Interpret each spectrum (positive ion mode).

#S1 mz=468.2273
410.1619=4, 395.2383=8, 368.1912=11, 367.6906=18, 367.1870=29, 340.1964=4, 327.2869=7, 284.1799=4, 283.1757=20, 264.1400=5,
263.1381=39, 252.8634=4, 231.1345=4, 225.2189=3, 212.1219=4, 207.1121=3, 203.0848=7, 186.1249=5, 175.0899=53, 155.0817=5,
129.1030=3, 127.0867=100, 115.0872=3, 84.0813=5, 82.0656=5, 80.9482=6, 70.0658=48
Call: Fragments with one fitting formula: 82.0656 C5H8N+, 70.0658 C4H8N+. Commonly read as 70.0658 (proline immonium), though other structures fit. Elutes at 7.2 min.

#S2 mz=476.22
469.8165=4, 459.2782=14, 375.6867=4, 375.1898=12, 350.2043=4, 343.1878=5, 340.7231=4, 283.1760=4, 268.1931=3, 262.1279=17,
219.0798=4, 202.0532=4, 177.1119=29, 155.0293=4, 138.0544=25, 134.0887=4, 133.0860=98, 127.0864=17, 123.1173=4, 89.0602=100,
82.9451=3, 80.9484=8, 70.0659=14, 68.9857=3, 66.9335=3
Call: Fragments with one fitting formula: 89.0602 C4H9O2+, 70.0659 C4H8N+. Commonly read as 89.0602 (polyethylene glycol unit), though other structures fit. Elutes at 7.2 min.

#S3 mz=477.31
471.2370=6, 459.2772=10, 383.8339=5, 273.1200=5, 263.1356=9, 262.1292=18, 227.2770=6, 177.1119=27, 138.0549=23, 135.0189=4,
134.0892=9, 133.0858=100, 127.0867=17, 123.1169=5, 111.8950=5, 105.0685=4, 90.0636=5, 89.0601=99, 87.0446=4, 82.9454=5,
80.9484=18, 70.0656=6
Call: Fragments with one fitting formula: 89.0601 C4H9O2+, 70.0656 C4H8N+. Commonly read as 89.0601 (polyethylene glycol unit), though other structures fit. Elutes at 7.2 min.

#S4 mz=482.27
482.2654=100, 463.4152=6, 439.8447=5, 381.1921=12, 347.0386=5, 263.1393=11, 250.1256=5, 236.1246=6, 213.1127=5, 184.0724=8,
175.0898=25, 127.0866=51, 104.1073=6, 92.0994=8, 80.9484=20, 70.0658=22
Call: Fragments with one fitting formula: 104.1073 C5H14NO+, 70.0658 C4H8N+. Commonly read as 70.0658 (proline immonium), though other structures fit. Elutes at 7.4 min.

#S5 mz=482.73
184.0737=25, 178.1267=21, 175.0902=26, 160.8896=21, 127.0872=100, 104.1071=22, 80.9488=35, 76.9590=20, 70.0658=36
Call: Fragments with one fitting formula: 127.0872 C6H11N2O+, 104.1071 C5H14NO+, 70.0658 C4H8N+. Commonly read as 104.1071 (choline), 70.0658 (proline immonium), though other structures fit. Elutes at 7.4 min.

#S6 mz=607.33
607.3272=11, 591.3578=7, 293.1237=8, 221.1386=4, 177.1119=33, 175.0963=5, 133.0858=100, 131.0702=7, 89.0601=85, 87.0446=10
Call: Fragments with one fitting formula: 89.0601 C4H9O2+, 87.0446 C4H7O2+. Commonly read as 89.0601 (polyethylene glycol unit), though other structures fit. Elutes at 7.7 min.

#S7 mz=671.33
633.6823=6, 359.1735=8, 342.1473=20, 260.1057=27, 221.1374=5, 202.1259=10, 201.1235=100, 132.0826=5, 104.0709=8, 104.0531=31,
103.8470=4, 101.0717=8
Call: Fragments with one fitting formula: 104.0709 C4H10NO2+, 101.0717 C4H9N2O+. Elutes at 7.7 min.

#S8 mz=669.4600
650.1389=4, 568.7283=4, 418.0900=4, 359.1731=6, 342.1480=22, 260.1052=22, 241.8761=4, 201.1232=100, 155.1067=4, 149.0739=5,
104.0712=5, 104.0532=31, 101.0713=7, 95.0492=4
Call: Fragments with one fitting formula: 104.0712 C4H10NO2+, 101.0713 C4H9N2O+. Elutes at 7.7 min.

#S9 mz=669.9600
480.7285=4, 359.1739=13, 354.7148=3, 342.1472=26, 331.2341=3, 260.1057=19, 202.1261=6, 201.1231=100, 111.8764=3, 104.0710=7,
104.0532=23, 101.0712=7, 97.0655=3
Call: Fragments with one fitting formula: 104.0710 C4H10NO2+, 101.0712 C4H9N2O+. Elutes at 7.7 min.

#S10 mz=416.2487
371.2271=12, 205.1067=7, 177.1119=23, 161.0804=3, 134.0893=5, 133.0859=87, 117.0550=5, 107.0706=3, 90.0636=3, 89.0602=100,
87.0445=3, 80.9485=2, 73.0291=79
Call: Fragments with one fitting formula: 89.0602 C4H9O2+, 73.0291 C3H5O2+. Commonly read as 89.0602 (polyethylene glycol unit), though other structures fit. Elutes at 7.8 min.

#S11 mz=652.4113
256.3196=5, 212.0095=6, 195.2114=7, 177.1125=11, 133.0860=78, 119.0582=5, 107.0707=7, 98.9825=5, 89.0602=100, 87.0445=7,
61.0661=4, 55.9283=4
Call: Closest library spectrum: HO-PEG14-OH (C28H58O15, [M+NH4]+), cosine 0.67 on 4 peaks; too weak to name it. Fragments with one fitting formula: 107.0707 C4H11O3+, 89.0602 C4H9O2+, 87.0445 C4H7O2+. Commonly read as 89.0602 (polyethylene glycol unit), though other structures fit. Elutes at 7.9 min.

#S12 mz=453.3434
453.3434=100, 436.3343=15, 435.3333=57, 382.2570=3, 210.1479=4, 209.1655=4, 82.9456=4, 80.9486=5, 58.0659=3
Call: Fragments with one fitting formula: 58.0659 C3H8N+. Elutes at 7.9 min.

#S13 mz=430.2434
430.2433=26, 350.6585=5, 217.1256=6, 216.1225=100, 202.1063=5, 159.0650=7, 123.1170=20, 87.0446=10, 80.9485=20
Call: Fragments with one fitting formula: 123.1170 C9H15+, 87.0446 C4H7O2+. Elutes at 8.0 min.

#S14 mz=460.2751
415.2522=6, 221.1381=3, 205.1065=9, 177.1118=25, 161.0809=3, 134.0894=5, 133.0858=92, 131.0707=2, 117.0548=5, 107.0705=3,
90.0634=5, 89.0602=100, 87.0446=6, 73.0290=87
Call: Fragments with one fitting formula: 117.0548 C5H9O3+, 89.0602 C4H9O2+, 87.0446 C4H7O2+, 73.0290 C3H5O2+. Commonly read as 89.0602 (polyethylene glycol unit), though other structures fit. Elutes at 8.0 min.

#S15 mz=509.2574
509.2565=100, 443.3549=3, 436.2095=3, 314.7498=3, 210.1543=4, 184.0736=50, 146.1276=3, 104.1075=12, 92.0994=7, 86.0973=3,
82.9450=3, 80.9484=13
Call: Fragments with one fitting formula: 104.1075 C5H14NO+, 86.0973 C5H12N+. Commonly read as 104.1075 (choline), though other structures fit. Elutes at 8.0 min.

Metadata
Sample origin: Theonella swinhoei
Mass spectrometer: Q Exactive
Study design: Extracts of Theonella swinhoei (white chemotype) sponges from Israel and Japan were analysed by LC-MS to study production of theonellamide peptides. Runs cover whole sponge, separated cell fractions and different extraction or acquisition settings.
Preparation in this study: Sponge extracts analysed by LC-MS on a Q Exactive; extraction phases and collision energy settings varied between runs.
Dataset: Theonella swinhoei (white chemotype)
MassIVE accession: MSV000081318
